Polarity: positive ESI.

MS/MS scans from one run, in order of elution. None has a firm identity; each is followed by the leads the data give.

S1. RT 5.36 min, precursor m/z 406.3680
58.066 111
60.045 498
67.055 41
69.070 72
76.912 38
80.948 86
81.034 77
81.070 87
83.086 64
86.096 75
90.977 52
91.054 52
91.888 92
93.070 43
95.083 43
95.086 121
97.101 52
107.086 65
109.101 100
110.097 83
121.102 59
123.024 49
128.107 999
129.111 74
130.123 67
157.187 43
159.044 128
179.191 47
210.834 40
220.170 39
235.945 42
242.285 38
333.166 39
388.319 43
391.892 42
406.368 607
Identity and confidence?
Best ion formula, uncertain: C26H48NO2+. (p = 0.75).
Peaks: 406.368 precursor; 130.123 C7H16NO+; 128.107 C7H14NO+; 121.102 C9H13+; 110.097 C7H12N+; 109.101 C8H13+; 107.086 C8H11+; 97.101 C7H13+; 95.086 C7H11+; 93.070 C7H9+; 91.054 C7H7+; 86.096 C5H12N+; 83.086 C6H11+; 81.070 C6H9+; 81.034 C5H5O+; 69.070 C5H9+; 67.055 C5H7+; 60.045 C2H6NO+; 58.066 C3H8N+

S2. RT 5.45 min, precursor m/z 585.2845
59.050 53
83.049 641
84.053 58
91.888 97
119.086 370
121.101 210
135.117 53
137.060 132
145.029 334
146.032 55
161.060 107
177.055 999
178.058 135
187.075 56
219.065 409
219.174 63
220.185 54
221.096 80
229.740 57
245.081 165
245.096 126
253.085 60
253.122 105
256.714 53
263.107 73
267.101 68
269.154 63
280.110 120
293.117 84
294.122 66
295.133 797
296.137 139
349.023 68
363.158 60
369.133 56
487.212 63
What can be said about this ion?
Likely formula C36H40O7 ([M+H]+, ion C36H41O7+). Likely class: Diarylheptanoids. (p = 0.76).
Peaks: 487.212 C30H31O6+; 369.133 C21H21O6+; 295.133 C19H19O3+; 293.117 C19H17O3+; 280.110 C18H16O3+•; 269.154 C18H21O2+; 267.101 C17H15O3+; 263.107 C18H15O2+; 253.122 C17H17O2+; 253.085 C16H13O3+; 245.096 C18H13O+; 245.081 C14H13O4+; 221.096 C16H13O+; 219.174 C15H23O+; 219.065 C12H11O4+; 187.075 C12H11O2+; 177.055 C10H9O3+; 161.060 C10H9O2+; 145.029 C9H5O2+; 137.060 C8H9O2+; 135.117 C10H15+; 121.101 C9H13+; 119.086 C9H11+; 83.049 C5H7O+; 59.050 C3H7O+

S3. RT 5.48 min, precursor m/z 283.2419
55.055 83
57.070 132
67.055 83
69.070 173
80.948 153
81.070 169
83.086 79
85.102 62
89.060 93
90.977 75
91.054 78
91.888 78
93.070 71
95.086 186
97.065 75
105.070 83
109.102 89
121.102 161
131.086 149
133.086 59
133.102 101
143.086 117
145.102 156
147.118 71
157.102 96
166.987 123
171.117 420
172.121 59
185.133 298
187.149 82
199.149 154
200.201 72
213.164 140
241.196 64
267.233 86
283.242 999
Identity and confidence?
Best ion formula, uncertain: C21H31+. (p = 0.63).
Peaks: 283.242 precursor; 241.196 C18H25+; 213.164 C16H21+; 199.149 C15H19+; 187.149 C14H19+; 185.133 C14H17+; 171.117 C13H15+; 157.102 C12H13+; 147.118 C11H15+; 145.102 C11H13+; 143.086 C11H11+; 133.102 C10H13+; 131.086 C10H11+; 121.102 C9H13+; 109.102 C8H13+; 105.070 C8H9+; 95.086 C7H11+; 93.070 C7H9+; 91.054 C7H7+; 85.102 C6H13+; 83.086 C6H11+; 81.070 C6H9+; 69.070 C5H9+; 67.055 C5H7+; 57.070 C4H9+; 55.055 C4H7+

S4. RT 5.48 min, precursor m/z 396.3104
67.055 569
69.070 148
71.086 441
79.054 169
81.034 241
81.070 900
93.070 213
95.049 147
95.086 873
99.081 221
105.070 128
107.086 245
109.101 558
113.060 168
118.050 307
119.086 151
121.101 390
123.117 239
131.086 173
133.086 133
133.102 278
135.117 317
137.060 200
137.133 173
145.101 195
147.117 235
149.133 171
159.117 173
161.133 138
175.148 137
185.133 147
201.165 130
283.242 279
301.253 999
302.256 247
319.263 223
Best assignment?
Best ion formula, uncertain: C23H42NO4+. (p = 0.62).
Peaks: 319.263 C21H35O2+; 301.253 C21H33O+; 283.242 C21H31+; 201.165 C15H21+; 185.133 C14H17+; 175.148 C13H19+; 161.133 C12H17+; 159.117 C12H15+; 149.133 C11H17+; 147.117 C11H15+; 145.101 C11H13+; 137.133 C10H17+; 137.060 C8H9O2+; 135.117 C10H15+; 133.102 C10H13+; 131.086 C10H11+; 123.117 C9H15+; 121.101 C9H13+; 119.086 C9H11+; 118.050 C4H8NO3+; 113.060 C6H9O2+; 109.101 C8H13+; 107.086 C8H11+; 105.070 C8H9+; 99.081 C6H11O+; 95.086 C7H11+; 95.049 C6H7O+; 93.070 C7H9+; 81.070 C6H9+; 81.034 C5H5O+; 79.054 C6H7+; 71.086 C5H11+; 69.070 C5H9+; 67.055 C5H7+

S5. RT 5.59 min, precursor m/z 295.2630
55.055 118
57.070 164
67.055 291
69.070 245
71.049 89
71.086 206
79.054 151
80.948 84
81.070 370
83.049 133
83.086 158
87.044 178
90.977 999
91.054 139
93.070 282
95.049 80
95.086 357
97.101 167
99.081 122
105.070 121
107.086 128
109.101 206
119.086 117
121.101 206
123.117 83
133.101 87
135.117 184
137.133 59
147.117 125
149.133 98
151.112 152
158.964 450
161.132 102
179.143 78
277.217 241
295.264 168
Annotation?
Ion formula C19H35O2+; adduct and structure open. (p = 1.00).
Peaks: 295.264 precursor; 179.143 C12H19O+; 161.132 C12H17+; 151.112 C10H15O+; 149.133 C11H17+; 147.117 C11H15+; 137.133 C10H17+; 135.117 C10H15+; 133.101 C10H13+; 123.117 C9H15+; 121.101 C9H13+; 119.086 C9H11+; 109.101 C8H13+; 107.086 C8H11+; 105.070 C8H9+; 99.081 C6H11O+; 97.101 C7H13+; 95.086 C7H11+; 95.049 C6H7O+; 93.070 C7H9+; 91.054 C7H7+; 87.044 C4H7O2+; 83.086 C6H11+; 83.049 C5H7O+; 81.070 C6H9+; 79.054 C6H7+; 71.086 C5H11+; 71.049 C4H7O+; 69.070 C5H9+; 67.055 C5H7+; 57.070 C4H9+; 55.055 C4H7+

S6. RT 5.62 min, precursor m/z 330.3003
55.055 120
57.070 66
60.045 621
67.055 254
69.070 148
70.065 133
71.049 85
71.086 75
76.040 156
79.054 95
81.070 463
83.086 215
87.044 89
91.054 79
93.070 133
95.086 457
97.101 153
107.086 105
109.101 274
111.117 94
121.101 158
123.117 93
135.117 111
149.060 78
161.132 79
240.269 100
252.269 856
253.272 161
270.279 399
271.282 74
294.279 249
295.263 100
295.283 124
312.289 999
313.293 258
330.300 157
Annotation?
Likely formula C19H39NO3 ([M+H]+, ion C19H40NO3+). (p = 0.95).
Peaks: 330.300 precursor; 312.289 C19H38NO2+; 295.263 C19H35O2+; 294.279 C19H36NO+; 270.279 C17H36NO+; 252.269 C17H34N+; 240.269 C16H34N+; 161.132 C12H17+; 135.117 C10H15+; 123.117 C9H15+; 121.101 C9H13+; 111.117 C8H15+; 109.101 C8H13+; 107.086 C8H11+; 97.101 C7H13+; 95.086 C7H11+; 93.070 C7H9+; 91.054 C7H7+; 87.044 C4H7O2+; 83.086 C6H11+; 81.070 C6H9+; 79.054 C6H7+; 76.040 C2H6NO2+; 71.086 C5H11+; 71.049 C4H7O+; 70.065 C4H8N+; 69.070 C5H9+; 67.055 C5H7+; 60.045 C2H6NO+; 57.070 C4H9+; 55.055 C4H7+

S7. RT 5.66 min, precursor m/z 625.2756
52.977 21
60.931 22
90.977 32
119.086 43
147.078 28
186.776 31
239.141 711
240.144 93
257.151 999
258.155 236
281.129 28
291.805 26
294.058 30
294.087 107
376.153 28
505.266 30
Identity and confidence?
Likely formula C36H42O8 ([M+Na]+, ion C36H42NaO8+). This ion alone may not settle the call. (p = 0.71).
Peaks: 294.087 C16H15NaO4+•; 257.151 C15H22NaO2+; 239.141 C15H20NaO+; 119.086 C9H11+

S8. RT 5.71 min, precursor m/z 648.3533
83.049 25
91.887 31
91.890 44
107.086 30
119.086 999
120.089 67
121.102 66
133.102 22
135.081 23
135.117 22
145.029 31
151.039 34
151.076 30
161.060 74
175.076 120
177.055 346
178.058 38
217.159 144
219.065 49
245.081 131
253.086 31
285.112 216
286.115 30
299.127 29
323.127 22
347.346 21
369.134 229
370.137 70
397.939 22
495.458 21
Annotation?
Small ions: 121.102 C9H13+, 119.086 C9H11+. Formula: undetermined. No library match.

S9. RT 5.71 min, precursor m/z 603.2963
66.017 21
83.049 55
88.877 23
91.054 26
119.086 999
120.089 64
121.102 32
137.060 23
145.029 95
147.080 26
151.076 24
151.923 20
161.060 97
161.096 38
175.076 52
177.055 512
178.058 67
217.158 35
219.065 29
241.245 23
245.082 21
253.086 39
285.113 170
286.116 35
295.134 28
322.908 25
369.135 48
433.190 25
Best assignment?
[M+H]+ of C36H42O8; a weak lead is Bisabolocurcumin Ether, COc1cc(C=CC(=O)C=C(O)C=Cc2ccc(OC3C=C(C)C(O)CC3C(C)CC(=O)C=C(C)C)c(OC)c2)ccc1O or something close to it. Likely class: Diarylheptanoids. (p = 0.50).
Peaks: 285.113 C17H17O4+; 177.055 C10H9O3+; 175.076 C11H11O2+; 161.060 C10H9O2+; 145.029 C9H5O2+; 119.086 C9H11+; 83.049 C5H7O+
Ranked candidates for C36H42O8 [M+H]+: 26% Bisabolocurcumin Ether, COc1cc(C=CC(=O)C=C(O)C=Cc2ccc(OC3C=C(C)C(O)CC3C(C)CC(=O)C=C(C)C)c(OC)c2)ccc1O; 12% Terpecurcumin d, COc1cc(C=CC(=O)C=C(O)C=Cc2ccc(OC3CC(C(C)CC(=O)C=C(C)C)C=CC3(C)O)c(OC)c2)ccc1O; 6% Terpecurcumin f, COc1cc(C=CC(=O)C=C(O)C=Cc2ccc(OC3(C)C=CC(C(C)CC(=O)C=C(C)C)CC3O)c(OC)c2)ccc1O; 56% none of these

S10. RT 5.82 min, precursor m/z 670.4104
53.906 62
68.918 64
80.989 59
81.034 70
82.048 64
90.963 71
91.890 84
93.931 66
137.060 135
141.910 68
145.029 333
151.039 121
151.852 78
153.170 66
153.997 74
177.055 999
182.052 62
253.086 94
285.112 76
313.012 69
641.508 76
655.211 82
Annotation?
Small ions: 137.060 C8H9O2+, 81.034 C5H5O+. Formula: undetermined. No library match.

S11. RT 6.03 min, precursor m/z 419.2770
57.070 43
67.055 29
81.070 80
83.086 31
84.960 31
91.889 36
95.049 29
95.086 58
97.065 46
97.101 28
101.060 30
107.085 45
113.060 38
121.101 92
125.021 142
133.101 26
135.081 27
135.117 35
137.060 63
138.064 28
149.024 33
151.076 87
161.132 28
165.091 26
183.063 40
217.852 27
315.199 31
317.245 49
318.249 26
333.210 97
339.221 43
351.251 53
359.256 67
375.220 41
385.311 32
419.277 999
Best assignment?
Likely formula C23H40O5 ([M+Na]+, ion C23H40NaO5+). This ion alone may not settle the call. (p = 0.71).
Peaks: 419.277 precursor; 359.256 C21H36NaO3+; 351.251 C19H36NaO4+; 317.245 C19H34NaO2+; 183.063 C7H12NaO4+; 165.091 C10H13O2+; 161.132 C12H17+; 151.076 C9H11O2+; 149.024 C8H5O3+; 137.060 C8H9O2+; 135.117 C10H15+; 135.081 C9H11O+; 133.101 C10H13+; 125.021 C4H6NaO3+; 121.101 C9H13+; 113.060 C6H9O2+; 107.085 C8H11+; 101.060 C5H9O2+; 97.101 C7H13+; 97.065 C6H9O+; 95.086 C7H11+; 95.049 C6H7O+; 83.086 C6H11+; 81.070 C6H9+; 67.055 C5H7+; 57.070 C4H9+

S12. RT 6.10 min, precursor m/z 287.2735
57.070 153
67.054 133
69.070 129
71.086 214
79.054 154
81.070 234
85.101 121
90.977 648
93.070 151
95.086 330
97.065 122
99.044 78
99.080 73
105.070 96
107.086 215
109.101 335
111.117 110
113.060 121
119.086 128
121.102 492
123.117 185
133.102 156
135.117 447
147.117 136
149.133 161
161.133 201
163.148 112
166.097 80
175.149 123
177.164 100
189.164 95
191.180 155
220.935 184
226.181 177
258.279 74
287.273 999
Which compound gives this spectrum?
Best ion formula, uncertain: C21H35+. This ion alone may not settle the call. (p = 0.85).
Peaks: 287.273 precursor; 191.180 C14H23+; 189.164 C14H21+; 177.164 C13H21+; 175.149 C13H19+; 163.148 C12H19+; 161.133 C12H17+; 149.133 C11H17+; 147.117 C11H15+; 135.117 C10H15+; 133.102 C10H13+; 123.117 C9H15+; 121.102 C9H13+; 119.086 C9H11+; 111.117 C8H15+; 109.101 C8H13+; 107.086 C8H11+; 105.070 C8H9+; 95.086 C7H11+; 93.070 C7H9+; 85.101 C6H13+; 81.070 C6H9+; 79.054 C6H7+; 71.086 C5H11+; 69.070 C5H9+; 67.054 C5H7+; 57.070 C4H9+

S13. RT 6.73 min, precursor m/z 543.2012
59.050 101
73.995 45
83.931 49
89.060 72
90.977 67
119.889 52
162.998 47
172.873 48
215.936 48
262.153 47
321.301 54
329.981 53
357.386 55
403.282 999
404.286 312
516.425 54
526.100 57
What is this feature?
Small ions: 89.060 C4H9O2+, 59.050 C3H7O+. Formula: undetermined. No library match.

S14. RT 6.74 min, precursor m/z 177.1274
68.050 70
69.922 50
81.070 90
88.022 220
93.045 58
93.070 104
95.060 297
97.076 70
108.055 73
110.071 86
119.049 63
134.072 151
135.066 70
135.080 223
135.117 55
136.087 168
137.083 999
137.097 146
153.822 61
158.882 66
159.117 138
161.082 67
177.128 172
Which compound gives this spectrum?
Best ion formula, uncertain: C12H17O+. Much of the strong signal is not assigned to this ion.

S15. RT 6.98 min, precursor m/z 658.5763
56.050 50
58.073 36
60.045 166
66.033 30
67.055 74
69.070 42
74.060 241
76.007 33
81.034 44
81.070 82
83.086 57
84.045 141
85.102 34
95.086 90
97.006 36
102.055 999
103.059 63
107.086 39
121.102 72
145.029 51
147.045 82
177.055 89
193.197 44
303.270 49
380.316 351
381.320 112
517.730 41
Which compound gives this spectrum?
Candidate ion formulas, none certain: C42H76NO4+, score 0.83. Under C42H76NO4+: peaks explained: 380.316 C23H42NO3+, 177.055 C10H9O3+, 147.045 C9H7O2+, 145.029 C9H5O2+, 121.102 C9H13+, 95.086 C7H11+, 83.086 C6H11+, 81.070 C6H9+, 81.034 C5H5O+, 69.070 C5H9+, 67.055 C5H7+. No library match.

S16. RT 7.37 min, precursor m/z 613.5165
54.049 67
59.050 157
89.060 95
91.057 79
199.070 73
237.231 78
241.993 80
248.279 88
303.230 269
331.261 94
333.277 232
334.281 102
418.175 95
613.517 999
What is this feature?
[M+Na]+ of C38H70O4; a weak lead is 14-[(9Z,12Z)-octadeca-9,12-dienoyl]oxyicosanoic acid, CCCCCC=CCC=CCCCCCCCC(=O)OC(CCCCCC)CCCCCCCCCCCCC(=O)O or something close to it. Likely class: Fatty Acyls. This scan alone may not settle the call. (p = 0.51).
Peaks: 613.517 precursor; 333.277 C20H38NaO2+; 331.261 C20H36NaO2+; 303.230 C18H32NaO2+; 59.050 C3H7O+
Ranked candidates for C38H70O4 [M+Na]+: 13% CCCCCCCCC=CCCCCCCCCCC(=O)OC(CC=CCCCCCCCC(=O)O)CCCCCC; 8% FAHFA 38:2, CCCCCCCCC=CCCCCCCCCCC(=O)OC(C=CCCCCCCCC)CCCCCCC(=O)O; 7% 9-[(9Z,12Z)-octadeca-9,12-dienoyl]oxyicosanoic acid, CCCCCC=CCC=CCCCCCCCC(=O)OC(CCCCCCCCCCC)CCCCCCCC(=O)O; 6% 14-[(9Z,12Z)-octadeca-9,12-dienoyl]oxyicosanoic acid, CCCCCC=CCC=CCCCCCCCC(=O)OC(CCCCCC)CCCCCCCCCCCCC(=O)O; 5% 10-[(9Z,12Z)-octadeca-9,12-dienoyl]oxyicosanoic acid, CCCCCC=CCC=CCCCCCCCC(=O)OC(CCCCCCCCCC)CCCCCCCCC(=O)O; 61% none of these

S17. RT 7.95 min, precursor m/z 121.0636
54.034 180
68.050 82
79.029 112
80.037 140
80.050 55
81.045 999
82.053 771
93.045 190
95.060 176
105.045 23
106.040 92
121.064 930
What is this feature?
Small ions: 106.040 C5H4N3+, 93.045 C5H5N2+, 81.045 C4H5N2+, 80.050 C5H6N+, 79.029 C4H3N2+, 54.034 C3H4N+. Formula: undetermined. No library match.
